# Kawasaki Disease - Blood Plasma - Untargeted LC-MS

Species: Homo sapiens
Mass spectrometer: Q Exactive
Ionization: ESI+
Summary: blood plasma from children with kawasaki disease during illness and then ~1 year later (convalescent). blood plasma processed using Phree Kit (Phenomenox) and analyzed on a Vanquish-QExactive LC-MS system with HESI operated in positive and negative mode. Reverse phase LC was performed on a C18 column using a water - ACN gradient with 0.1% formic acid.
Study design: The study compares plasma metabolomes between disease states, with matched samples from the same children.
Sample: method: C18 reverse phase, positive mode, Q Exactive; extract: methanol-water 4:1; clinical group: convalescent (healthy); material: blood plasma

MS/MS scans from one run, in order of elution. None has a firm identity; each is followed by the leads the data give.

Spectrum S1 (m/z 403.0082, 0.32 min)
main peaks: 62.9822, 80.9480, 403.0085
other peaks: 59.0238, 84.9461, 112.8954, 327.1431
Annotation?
Likely inorganic or metal-containing ion. Confidence 0.80.

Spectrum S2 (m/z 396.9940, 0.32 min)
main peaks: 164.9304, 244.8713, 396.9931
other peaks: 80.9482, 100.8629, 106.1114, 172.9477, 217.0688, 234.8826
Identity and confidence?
Likely inorganic or metal-containing ion. Confidence 0.65.

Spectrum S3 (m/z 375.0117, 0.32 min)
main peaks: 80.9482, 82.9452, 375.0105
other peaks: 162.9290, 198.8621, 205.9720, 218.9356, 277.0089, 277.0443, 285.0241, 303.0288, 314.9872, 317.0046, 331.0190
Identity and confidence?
Likely inorganic or metal-containing ion. Confidence 0.65.

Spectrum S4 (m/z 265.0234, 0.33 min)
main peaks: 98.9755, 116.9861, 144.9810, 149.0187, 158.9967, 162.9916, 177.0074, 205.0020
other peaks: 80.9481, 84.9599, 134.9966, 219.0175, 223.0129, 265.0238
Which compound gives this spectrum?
Probably not a sample metabolite as such: calcium adduct ion, CaC7H13O8+. Confidence 0.92.

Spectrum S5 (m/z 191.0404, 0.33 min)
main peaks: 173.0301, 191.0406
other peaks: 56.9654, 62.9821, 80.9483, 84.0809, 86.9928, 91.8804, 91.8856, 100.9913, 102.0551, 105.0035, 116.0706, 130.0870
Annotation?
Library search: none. Formula: undetermined. Precursor loses H2O to 173.0301.

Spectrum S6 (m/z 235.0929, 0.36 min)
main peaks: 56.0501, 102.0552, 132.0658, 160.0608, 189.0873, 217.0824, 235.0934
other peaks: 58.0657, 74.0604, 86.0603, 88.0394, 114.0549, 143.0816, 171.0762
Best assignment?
Likely Ethylenediaminetriacetic acid, O=C(O)CNCCN(CC(=O)O)CC(=O)O (C8H14N2O6, [M+H]+). Confidence 0.71.
Chance of each structure for C8H14N2O6 [M+H]+: Ethylenediaminetriacetic acid, O=C(O)CNCCN(CC(=O)O)CC(=O)O (0.71); none of these (0.29)
Fragment ions: 56.0501: C3H6N+; 102.0552: C4H8NO2+ (*CCNCC(=O)O); 132.0658: C5H10NO3+; 160.0608: C6H10NO4+ (*CCN(CC(=O)O)CC(=O)O); 189.0873: C7H13N2O4+; 217.0824: C8H13N2O5+; 235.0934: C8H15N2O6+ precursor

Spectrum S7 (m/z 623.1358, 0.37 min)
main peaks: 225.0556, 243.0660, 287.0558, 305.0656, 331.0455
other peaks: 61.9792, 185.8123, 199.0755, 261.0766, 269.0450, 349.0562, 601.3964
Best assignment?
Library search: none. Ranked ion formulas (unconfirmed): C26H27N2O16+, score 0.30; C38H23O9+, score 0.17; C29H28NaO14+, score 0.13.

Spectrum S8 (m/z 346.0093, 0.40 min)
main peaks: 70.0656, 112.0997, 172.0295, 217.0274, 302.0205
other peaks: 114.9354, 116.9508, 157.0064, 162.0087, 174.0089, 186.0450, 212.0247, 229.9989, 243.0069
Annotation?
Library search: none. Formula: undetermined. Precursor loses CO2 to 302.0205. Low-mass fragments fit 70.0656 C4H8N+.

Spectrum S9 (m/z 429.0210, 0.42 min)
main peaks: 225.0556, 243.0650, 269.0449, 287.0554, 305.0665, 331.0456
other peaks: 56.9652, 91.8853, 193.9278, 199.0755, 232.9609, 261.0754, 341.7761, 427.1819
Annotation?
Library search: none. Ranked ion formulas (unconfirmed): C10H15N4O11P2+, score 0.60. If right, neutral C10H14N4O11P2, [M+H]+. Under C10H15N4O11P2+: assigned ions: 331.0456 C10H12N4O7P+, 305.0665 C9H14N4O6P+, 287.0554 C9H12N4O5P+, 261.0754 C8H14N4O4P+, 243.0650 C8H12N4O3P+. Precursor loses H3PO4 to 331.0456.

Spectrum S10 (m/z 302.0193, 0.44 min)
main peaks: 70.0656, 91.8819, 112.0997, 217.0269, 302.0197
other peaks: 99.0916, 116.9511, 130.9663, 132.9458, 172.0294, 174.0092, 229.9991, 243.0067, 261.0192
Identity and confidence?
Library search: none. Formula: undetermined. Low-mass fragments fit 99.0916 C5H11N2+, 70.0656 C4H8N+.

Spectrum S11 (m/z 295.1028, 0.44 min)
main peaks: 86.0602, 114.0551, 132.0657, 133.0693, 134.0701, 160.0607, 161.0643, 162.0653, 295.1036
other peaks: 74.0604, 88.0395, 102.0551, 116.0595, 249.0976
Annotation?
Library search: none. Formula: undetermined. Low-mass fragments fit 132.0657 C5H10NO3+, 114.0551 C5H8NO2+, 88.0395 C3H6NO2+, 86.0602 C4H8NO+, 74.0604 C3H8NO+.

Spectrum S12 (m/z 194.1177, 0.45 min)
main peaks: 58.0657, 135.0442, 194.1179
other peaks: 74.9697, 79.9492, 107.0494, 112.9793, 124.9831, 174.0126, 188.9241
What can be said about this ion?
[M]+ of C11H16NO2; best candidate, uncertain: (4-carboxyphenyl)methyl-trimethylazanium, C[N+](C)(C)Cc1ccc(C(=O)O)cc1. Confidence 0.58.
Chance of each structure for C11H16NO2 [M]+: (4-carboxyphenyl)methyl-trimethylazanium, C[N+](C)(C)Cc1ccc(C(=O)O)cc1 (0.58); (3-carboxyphenyl)methyl-trimethylazanium, C[N+](C)(C)Cc1cccc(C(=O)O)c1 (0.06); none of these (0.36)
Fragment ions: 58.0657: C3H8N+; 107.0494: C7H7O+; 135.0442: C8H7O2+; 194.1179: C11H16NO2+ precursor

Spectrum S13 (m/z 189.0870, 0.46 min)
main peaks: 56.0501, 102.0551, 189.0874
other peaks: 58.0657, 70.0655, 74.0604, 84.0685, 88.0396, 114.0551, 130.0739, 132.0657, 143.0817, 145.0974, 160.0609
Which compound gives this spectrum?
[M+H]+ of C7H12N2O4; best candidate, uncertain: 2-[3-(carboxymethyl)imidazolidin-1-yl]acetic acid, O=C(O)CN1CCN(CC(=O)O)C1. Likely class: Carboxylic acids and derivatives. Confidence 0.63.
Chance of each structure for C7H12N2O4 [M+H]+: 2-[3-(carboxymethyl)imidazolidin-1-yl]acetic acid, O=C(O)CN1CCN(CC(=O)O)C1 (0.63); none of these (0.37)
Fragment ions: 56.0501: C3H6N+; 58.0657: C3H8N+; 70.0655: C4H8N+; 102.0551: C4H8NO2+; 143.0817: C6H11N2O2+; 189.0874: C7H13N2O4+ precursor

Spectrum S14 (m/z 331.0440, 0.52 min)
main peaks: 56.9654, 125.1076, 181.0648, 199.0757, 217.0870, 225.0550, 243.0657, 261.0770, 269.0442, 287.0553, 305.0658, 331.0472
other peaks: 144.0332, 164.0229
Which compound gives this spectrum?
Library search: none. Ranked ion formulas (unconfirmed): C10H12N4O7P+, score 0.39. Precursor loses CO2 to 287.0553. Low-mass fragments fit 125.1076 C7H13N2+.

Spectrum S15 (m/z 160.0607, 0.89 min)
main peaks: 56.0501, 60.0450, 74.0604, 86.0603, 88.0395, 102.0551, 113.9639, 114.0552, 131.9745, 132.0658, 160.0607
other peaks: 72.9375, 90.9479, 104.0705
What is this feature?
Tentative composition C6H10NO4+. Possibly formed in the source. Confidence 0.75.
Fragment ions: 56.0501: C3H6N+; 60.0450: C2H6NO+; 74.0604: C3H8NO+; 86.0603: C4H8NO+; 88.0395: C3H6NO2+; 102.0551: C4H8NO2+; 104.0705: C4H10NO2+; 114.0552: C5H8NO2+; 132.0658: C5H10NO3+; 160.0607: C6H10NO4+ precursor
